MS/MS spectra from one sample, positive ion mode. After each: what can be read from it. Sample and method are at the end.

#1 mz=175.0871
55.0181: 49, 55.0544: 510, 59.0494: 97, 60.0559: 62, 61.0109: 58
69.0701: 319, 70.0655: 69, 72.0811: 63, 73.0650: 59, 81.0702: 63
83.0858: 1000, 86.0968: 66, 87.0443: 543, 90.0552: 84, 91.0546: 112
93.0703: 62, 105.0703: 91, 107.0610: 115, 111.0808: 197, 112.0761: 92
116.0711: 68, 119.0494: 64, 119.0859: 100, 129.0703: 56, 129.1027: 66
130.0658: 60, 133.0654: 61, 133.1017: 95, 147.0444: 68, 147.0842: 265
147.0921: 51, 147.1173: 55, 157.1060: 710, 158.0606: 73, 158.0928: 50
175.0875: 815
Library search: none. No confident formula. Fragments with one fitting formula: 158.0606 C10H8NO+, 147.0921 C9H11N2+, 130.0658 C9H8N+, 129.0703 C10H9+, 119.0859 C9H11+, 119.0494 C8H7O+, 111.0808 C7H11O+, 107.0610 C6H7N2+, 105.0703 C8H9+, 93.0703 C7H9+, 91.0546 C7H7+, 83.0858 C6H11+, 81.0702 C6H9+, 73.0650 C4H9O+, 69.0701 C5H9+, 59.0494 C3H7O+, 55.0544 C4H7+. Energy setting: 30.

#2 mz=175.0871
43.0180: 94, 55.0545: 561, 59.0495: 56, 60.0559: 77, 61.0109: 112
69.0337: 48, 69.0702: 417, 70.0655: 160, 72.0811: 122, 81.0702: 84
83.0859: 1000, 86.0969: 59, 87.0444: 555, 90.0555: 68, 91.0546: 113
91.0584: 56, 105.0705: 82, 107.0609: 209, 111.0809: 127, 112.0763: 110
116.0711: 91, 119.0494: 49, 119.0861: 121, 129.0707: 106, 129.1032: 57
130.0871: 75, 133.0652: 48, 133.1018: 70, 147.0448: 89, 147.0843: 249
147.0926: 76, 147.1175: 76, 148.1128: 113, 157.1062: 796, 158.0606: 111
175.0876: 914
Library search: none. No confident formula. Losses from the precursor: NH3 to 158.0606. Fragments with one fitting formula: 158.0606 C10H8NO+, 147.0926 C9H11N2+, 129.0707 C10H9+, 119.0861 C9H11+, 111.0809 C7H11O+, 107.0609 C6H7N2+, 105.0705 C8H9+, 91.0546 C7H7+, 83.0859 C6H11+, 81.0702 C6H9+, 69.0702 C5H9+, 59.0495 C3H7O+, 55.0545 C4H7+, 43.0180 C2H3O+. Energy setting: 30.

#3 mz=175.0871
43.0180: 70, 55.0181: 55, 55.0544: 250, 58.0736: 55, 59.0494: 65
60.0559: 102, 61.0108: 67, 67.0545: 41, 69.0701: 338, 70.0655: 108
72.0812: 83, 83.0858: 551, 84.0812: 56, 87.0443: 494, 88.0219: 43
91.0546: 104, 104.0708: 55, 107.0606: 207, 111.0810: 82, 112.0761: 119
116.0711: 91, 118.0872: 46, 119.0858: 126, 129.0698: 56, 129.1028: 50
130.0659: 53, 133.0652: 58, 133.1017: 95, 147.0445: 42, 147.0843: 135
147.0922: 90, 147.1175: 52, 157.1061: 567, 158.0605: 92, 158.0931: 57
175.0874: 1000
Ion formula probably C10H11N2O+. A better scan would help confirm this. Energy setting: 30.

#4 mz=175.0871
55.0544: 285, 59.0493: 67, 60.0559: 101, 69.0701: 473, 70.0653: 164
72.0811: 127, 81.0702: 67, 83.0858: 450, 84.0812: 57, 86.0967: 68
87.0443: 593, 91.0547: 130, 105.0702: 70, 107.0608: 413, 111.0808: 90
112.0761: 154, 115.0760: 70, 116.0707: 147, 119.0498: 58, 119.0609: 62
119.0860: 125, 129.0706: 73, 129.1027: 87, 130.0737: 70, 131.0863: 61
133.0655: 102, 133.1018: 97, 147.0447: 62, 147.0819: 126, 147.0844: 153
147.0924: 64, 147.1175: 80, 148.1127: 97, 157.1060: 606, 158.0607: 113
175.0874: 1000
Ion formula C10H11N2O+; adduct and structure open. A better scan would help confirm this. Energy setting: 30.

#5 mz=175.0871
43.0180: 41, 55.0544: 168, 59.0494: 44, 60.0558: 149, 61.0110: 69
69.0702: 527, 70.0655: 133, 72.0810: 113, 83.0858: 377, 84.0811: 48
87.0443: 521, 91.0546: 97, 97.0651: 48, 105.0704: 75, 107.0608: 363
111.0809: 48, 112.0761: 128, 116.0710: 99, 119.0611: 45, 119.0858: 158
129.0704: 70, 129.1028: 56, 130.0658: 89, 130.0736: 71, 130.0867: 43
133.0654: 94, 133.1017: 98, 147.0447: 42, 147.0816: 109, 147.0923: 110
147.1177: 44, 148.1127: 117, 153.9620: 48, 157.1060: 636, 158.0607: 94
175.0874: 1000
Ion C10H11N2O+, likely [M+H]+ of C10H10N2O; structure open. Energy setting: 30.

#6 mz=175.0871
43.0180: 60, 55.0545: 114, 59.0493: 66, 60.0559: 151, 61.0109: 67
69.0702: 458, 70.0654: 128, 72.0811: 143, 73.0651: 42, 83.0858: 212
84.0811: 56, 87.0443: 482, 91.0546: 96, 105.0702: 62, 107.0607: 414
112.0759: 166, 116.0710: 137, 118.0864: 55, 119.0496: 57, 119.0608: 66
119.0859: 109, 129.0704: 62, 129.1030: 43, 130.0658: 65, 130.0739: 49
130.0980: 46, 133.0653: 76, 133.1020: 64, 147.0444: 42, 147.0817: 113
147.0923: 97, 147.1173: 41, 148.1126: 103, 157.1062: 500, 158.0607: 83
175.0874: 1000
Ion C10H11N2O+, likely [M+H]+ of C10H10N2O; structure open. Energy setting: 30.

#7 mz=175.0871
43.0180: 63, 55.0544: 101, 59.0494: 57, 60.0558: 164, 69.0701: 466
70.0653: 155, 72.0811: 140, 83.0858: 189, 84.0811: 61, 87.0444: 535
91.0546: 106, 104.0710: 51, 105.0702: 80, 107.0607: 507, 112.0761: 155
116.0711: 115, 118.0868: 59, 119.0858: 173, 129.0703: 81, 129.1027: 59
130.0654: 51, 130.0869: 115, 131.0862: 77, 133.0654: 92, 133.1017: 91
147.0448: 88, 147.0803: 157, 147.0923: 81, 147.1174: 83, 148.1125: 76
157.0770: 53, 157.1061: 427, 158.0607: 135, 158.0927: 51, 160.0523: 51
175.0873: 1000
Ion C10H11N2O+, likely [M+H]+ of C10H10N2O; structure open. Energy setting: 30.

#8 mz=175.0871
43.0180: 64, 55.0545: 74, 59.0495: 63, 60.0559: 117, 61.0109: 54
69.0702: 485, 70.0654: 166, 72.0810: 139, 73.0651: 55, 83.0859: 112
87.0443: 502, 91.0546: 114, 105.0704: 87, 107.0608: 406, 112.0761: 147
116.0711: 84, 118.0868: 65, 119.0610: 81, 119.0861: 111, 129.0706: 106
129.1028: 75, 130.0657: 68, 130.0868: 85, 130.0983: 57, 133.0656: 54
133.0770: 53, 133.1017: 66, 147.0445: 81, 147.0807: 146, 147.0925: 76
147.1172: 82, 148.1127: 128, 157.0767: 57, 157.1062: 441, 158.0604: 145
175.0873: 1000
Ion formula probably C10H11N2O+. Energy setting: 30.

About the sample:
MS platform: Thermo Orbitrap Exploris 480
Clinical group: healthy control
Extract: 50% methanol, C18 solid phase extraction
Material: feces
This injection: chromatography: Reversed phase; CORTECS UPLC T3 (50 x 2.1mm, 1.6um); sample source: Fecal sample; condition: Control
Project: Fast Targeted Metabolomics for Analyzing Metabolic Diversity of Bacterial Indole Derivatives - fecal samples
